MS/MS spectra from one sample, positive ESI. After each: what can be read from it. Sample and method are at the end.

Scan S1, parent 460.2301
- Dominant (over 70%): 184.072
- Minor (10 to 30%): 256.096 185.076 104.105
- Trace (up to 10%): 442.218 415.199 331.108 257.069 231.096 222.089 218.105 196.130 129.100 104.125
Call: Small ions: 104.105 C5H14NO+. It comes off at 190 s.

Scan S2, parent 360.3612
- Dominant (over 70%): 360.360 [C25H46N+ precursor] 268.300 [C18H38N+ loss of C7H8]
- Minor (10 to 30%): 269.303
Call: [M]+ of C25H46N; a weak lead is Cetalkonium, CCCCCCCCCCCCCCCC[N+](C)(C)Cc1ccccc1 or something close to it. Class: Benzene and substituted derivatives. It comes off at 391 s.
Chance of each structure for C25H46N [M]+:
- 62% Cetalkonium, CCCCCCCCCCCCCCCC[N+](C)(C)Cc1ccccc1
- 3% benzyl-diethyl-tetradecylazanium, CCCCCCCCCCCCCC[N+](CC)(CC)Cc1ccccc1
- 35% other

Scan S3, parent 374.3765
- Dominant (over 70%): 374.377 [C26H48N+ precursor] 282.315 [C19H40N+ loss of C7H8]
- Minor (10 to 30%): 283.316 282.260
- Trace (up to 10%): 312.300 297.867 284.321 283.271 251.003 243.206 147.111 133.096 114.066
Call: Ion C26H48N+, likely [M]+ of C26H48N; structure open. Class: Benzene and substituted derivatives. It comes off at 404 s.
Chance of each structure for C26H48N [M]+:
- 39% benzyl-heptadecyl-dimethylazanium, CCCCCCCCCCCCCCCCC[N+](C)(C)Cc1ccccc1
- 5% benzyl-decyl-methyl-octylazanium, CCCCCCCCCC[N+](C)(CCCCCCCC)Cc1ccccc1
- 4% benzyl-methyl-di(nonyl)azanium, CCCCCCCCC[N+](C)(CCCCCCCCC)Cc1ccccc1
- 52% other

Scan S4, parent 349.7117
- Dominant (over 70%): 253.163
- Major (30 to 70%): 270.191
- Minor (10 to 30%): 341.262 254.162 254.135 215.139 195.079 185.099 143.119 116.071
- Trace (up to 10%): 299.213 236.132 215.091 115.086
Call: Small ions: 116.071 C5H10NO2+, 115.086 C5H11N2O+. It comes off at 207 s.

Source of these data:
Source given for the study: animalia
Acquired on: maXis
Preparation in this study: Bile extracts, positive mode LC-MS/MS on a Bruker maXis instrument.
Method: positive mode LC-MS/MS, maXis
Material: bile
Title: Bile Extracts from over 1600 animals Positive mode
